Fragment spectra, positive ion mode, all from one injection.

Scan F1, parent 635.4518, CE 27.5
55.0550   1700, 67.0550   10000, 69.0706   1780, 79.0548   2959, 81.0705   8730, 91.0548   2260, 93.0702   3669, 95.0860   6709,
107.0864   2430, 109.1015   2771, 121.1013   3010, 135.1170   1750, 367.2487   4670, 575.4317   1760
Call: Best ion formula, uncertain: C37H63O8+. Confidence 0.89.
Assigned peaks: 55.0550 = C4H7+; 67.0550 = C5H7+; 69.0706 = C5H9+; 79.0548 = C6H7+; 81.0705 = C6H9+; 91.0548 = C7H7+; 93.0702 = C7H9+; 95.0860 = C7H11+; 107.0864 = C8H11+; 109.1015 = C8H13+; 121.1013 = C9H13+; 135.1170 = C10H15+; 367.2487 = C21H35O5+; 575.4317 = C35H59O6+ loss of C2H4O2

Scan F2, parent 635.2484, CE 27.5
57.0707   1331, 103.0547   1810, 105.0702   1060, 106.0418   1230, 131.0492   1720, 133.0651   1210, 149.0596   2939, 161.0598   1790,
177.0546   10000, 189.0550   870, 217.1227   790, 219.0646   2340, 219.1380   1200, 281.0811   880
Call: Candidate ion formulas, none certain: C35H39O11+ (score 0.73, explains 89%). Top candidate: [M+H]+ of C35H38O11. Under C35H39O11+: fragments: 281.0811 C17H13O4+, 219.1380 C14H19O2+, 219.0646 C12H11O4+, 217.1227 C14H17O2+, 189.0550 C11H9O3+, 177.0546 C10H9O3+, 161.0598 C10H9O2+, 149.0596 C9H9O2+, 133.0651 C9H9O+, 131.0492 C9H7O+, 105.0702 C8H9+, 103.0547 C8H7+, 57.0707 C4H9+.

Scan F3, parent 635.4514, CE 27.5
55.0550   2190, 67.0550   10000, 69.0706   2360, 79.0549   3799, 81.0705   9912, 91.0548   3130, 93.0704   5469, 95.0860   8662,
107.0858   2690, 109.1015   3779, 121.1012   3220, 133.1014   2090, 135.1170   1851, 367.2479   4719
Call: Best ion formula, uncertain: C37H63O8+. Confidence 0.89.
Assigned peaks: 55.0550 = C4H7+; 67.0550 = C5H7+; 69.0706 = C5H9+; 79.0549 = C6H7+; 81.0705 = C6H9+; 91.0548 = C7H7+; 93.0704 = C7H9+; 95.0860 = C7H11+; 107.0858 = C8H11+; 109.1015 = C8H13+; 121.1012 = C9H13+; 133.1014 = C10H13+; 135.1170 = C10H15+; 367.2479 = C21H35O5+

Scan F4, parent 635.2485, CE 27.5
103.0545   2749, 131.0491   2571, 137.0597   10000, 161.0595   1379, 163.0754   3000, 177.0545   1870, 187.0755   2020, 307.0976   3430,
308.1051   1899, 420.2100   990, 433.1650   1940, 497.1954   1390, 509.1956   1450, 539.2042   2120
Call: Best ion formula, uncertain: C35H39O11+. Confidence 0.61.
Assigned peaks: 103.0545 = C8H7+; 131.0491 = C9H7O+; 137.0597 = C8H9O2+; 161.0595 = C10H9O2+; 163.0754 = C10H11O2+; 177.0545 = C10H9O3+; 187.0755 = C12H11O2+; 307.0976 = C19H15O4+; 308.1051 = C19H16O4+•; 433.1650 = C26H25O6+; 497.1954 = C31H29O6+ loss of C4H10O5; 509.1956 = C32H29O6+ loss of C3H10O5

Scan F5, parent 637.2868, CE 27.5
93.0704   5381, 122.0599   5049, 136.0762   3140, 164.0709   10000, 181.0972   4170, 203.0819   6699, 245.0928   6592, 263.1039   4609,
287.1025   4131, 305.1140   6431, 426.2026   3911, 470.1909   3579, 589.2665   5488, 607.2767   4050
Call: C33H41N4O9+; most likely C33H40N4O9 as [M+H]+. No structure assigned. Confidence 0.78.
Assigned peaks: 93.0704 = C7H9+; 122.0599 = C7H8NO+; 136.0762 = C8H10NO+; 164.0709 = C9H10NO2+; 181.0972 = C9H13N2O2+; 203.0819 = C11H11N2O2+; 245.0928 = C13H13N2O3+; 263.1039 = C13H15N2O4+; 287.1025 = C15H15N2O4+; 305.1140 = C15H17N2O5+; 426.2026 = C23H28N3O5+; 589.2665 = C32H37N4O7+ loss of CH4O2; 607.2767 = C32H39N4O8+ loss of CH2O

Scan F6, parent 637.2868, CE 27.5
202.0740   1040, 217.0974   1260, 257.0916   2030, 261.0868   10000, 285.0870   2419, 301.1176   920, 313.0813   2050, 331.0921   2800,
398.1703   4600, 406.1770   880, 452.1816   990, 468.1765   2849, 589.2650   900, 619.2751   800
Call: Candidate ion formulas, none certain: C33H41N4O9+ (score 0.25, explains 90%).

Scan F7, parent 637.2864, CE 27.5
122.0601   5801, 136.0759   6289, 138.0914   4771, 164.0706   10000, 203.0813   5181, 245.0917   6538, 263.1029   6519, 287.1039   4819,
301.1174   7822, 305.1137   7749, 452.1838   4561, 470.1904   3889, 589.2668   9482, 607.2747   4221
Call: C33H41N4O9+; most likely C33H40N4O9 as [M+H]+. No structure assigned. Confidence 0.82.
Assigned peaks: 122.0601 = C7H8NO+; 136.0759 = C8H10NO+; 138.0914 = C8H12NO+; 164.0706 = C9H10NO2+; 203.0813 = C11H11N2O2+; 245.0917 = C13H13N2O3+; 263.1029 = C13H15N2O4+; 287.1039 = C15H15N2O4+; 305.1137 = C15H17N2O5+; 452.1838 = C26H28O7+•; 589.2668 = C32H37N4O7+ loss of CH4O2

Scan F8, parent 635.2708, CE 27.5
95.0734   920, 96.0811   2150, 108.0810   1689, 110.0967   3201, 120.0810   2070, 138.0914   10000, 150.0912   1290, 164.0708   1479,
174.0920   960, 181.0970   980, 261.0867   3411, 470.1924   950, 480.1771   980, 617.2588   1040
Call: C33H39N4O9+; most likely C33H38N4O9 as [M+H]+. No structure assigned. Confidence 0.88.
Assigned peaks: 96.0811 = C6H10N+; 108.0810 = C7H10N+; 110.0967 = C7H12N+; 120.0810 = C8H10N+; 138.0914 = C8H12NO+; 150.0912 = C9H12NO+; 164.0708 = C9H10NO2+; 174.0920 = C11H12NO+; 181.0970 = C9H13N2O2+; 261.0867 = C13H13N2O4+; 470.1924 = C24H28N3O7+ loss of C9H11NO2; 480.1771 = C25H26N3O7+ loss of C8H13NO2

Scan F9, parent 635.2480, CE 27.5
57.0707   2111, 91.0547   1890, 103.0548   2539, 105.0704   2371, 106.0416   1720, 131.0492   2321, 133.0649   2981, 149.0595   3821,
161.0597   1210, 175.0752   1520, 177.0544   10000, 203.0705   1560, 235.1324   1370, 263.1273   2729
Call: Candidate ion formulas, none certain: C35H39O11+ (score 0.83, explains 95%). Top candidate: [M+H]+ of C35H38O11. Under C35H39O11+: fragment formulas: 263.1273 C15H19O4+, 235.1324 C14H19O3+, 203.0705 C12H11O3+, 177.0544 C10H9O3+, 175.0752 C11H11O2+, 161.0597 C10H9O2+, 149.0595 C9H9O2+, 133.0649 C9H9O+, 131.0492 C9H7O+, 105.0704 C8H9+, 103.0548 C8H7+, 91.0547 C7H7+, 57.0707 C4H9+.

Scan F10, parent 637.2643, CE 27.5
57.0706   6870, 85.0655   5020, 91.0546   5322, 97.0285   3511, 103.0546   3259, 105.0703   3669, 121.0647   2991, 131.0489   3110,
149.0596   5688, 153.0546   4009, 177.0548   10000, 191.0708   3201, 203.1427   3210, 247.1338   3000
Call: Best ion formula, uncertain: C35H41O11+. Confidence 0.57.
Assigned peaks: 57.0706 = C4H9+; 85.0655 = C5H9O+; 91.0546 = C7H7+; 97.0285 = C5H5O2+; 103.0546 = C8H7+; 105.0703 = C8H9+; 121.0647 = C8H9O+; 131.0489 = C9H7O+; 149.0596 = C9H9O2+; 153.0546 = C8H9O3+; 177.0548 = C10H9O3+; 191.0708 = C11H11O3+; 203.1427 = C14H19O+; 247.1338 = C15H19O3+

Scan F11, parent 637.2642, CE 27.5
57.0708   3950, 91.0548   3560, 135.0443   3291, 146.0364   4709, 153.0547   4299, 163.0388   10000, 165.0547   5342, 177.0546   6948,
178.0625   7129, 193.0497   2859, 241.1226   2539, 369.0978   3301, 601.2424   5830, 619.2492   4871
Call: Best ion formula, uncertain: C35H41O11+. Confidence 0.70.
Assigned peaks: 57.0708 = C4H9+; 91.0548 = C7H7+; 135.0443 = C8H7O2+; 146.0364 = C9H6O2+•; 153.0547 = C8H9O3+; 163.0388 = C9H7O3+; 165.0547 = C9H9O3+; 177.0546 = C10H9O3+; 178.0625 = C10H10O3+•; 193.0497 = C10H9O4+; 241.1226 = C16H17O2+; 369.0978 = C20H17O7+; 601.2424 = C35H37O9+ loss of 2 H2O

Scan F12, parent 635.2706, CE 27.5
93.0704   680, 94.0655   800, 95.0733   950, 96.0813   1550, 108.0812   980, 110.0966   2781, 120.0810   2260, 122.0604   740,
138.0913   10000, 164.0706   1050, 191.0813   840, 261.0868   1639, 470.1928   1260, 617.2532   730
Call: C33H39N4O9+; most likely C33H38N4O9 as [M+H]+. No structure assigned. Confidence 0.87.
Assigned peaks: 93.0704 = C7H9+; 94.0655 = C6H8N+; 96.0813 = C6H10N+; 108.0812 = C7H10N+; 110.0966 = C7H12N+; 120.0810 = C8H10N+; 122.0604 = C7H8NO+; 138.0913 = C8H12NO+; 164.0706 = C9H10NO2+; 191.0813 = C10H11N2O2+; 261.0868 = C13H13N2O4+; 470.1928 = C24H28N3O7+ loss of C9H11NO2

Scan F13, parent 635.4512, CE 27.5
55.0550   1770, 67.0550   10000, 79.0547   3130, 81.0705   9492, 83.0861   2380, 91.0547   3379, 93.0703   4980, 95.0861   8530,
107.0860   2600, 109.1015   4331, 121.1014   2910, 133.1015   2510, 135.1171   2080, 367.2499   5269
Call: Best ion formula, uncertain: C37H63O8+. Confidence 0.89.
Assigned peaks: 55.0550 = C4H7+; 67.0550 = C5H7+; 79.0547 = C6H7+; 81.0705 = C6H9+; 83.0861 = C6H11+; 91.0547 = C7H7+; 93.0703 = C7H9+; 95.0861 = C7H11+; 107.0860 = C8H11+; 109.1015 = C8H13+; 121.1014 = C9H13+; 133.1015 = C10H13+; 135.1171 = C10H15+

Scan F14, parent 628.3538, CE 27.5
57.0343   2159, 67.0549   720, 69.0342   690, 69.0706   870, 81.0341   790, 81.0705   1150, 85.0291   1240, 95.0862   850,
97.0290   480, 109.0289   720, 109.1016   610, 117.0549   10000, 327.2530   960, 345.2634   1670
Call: Candidate ion formulas, none certain: C28H54NO14+ (score 0.50, explains 67%). Top candidate: [M+NH4]+ of C28H50O14. Under C28H54NO14+: fragments: 345.2634 C19H37O5+, 327.2530 C19H35O4+, 117.0549 C5H9O3+, 109.1016 C8H13+, 109.0289 C6H5O2+, 97.0290 C5H5O2+, 95.0862 C7H11+, 85.0291 C4H5O2+, 81.0705 C6H9+, 81.0341 C5H5O+, 69.0706 C5H9+, 69.0342 C4H5O+, 67.0549 C5H7+, 57.0343 C3H5O+.

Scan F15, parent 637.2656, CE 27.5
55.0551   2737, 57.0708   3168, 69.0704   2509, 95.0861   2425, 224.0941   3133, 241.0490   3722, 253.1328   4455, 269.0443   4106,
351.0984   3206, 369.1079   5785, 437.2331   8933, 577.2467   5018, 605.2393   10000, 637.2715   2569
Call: Best ion formula, uncertain: C36H37N4O7+. Confidence 0.59.
Assigned peaks: 55.0551 = C4H7+; 57.0708 = C4H9+; 69.0704 = C5H9+; 95.0861 = C7H11+; 224.0941 = C14H12N2O+•; 241.0490 = C14H9O4+; 269.0443 = C15H9O5+; 351.0984 = C19H15N2O5+; 369.1079 = C19H17N2O6+; 605.2393 = C35H33N4O6+ loss of CH4O; 637.2715 = C36H37N4O7+ precursor

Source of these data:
Organism listed for the study: Ginkgo biloba
MS platform: Q Exactive
Title: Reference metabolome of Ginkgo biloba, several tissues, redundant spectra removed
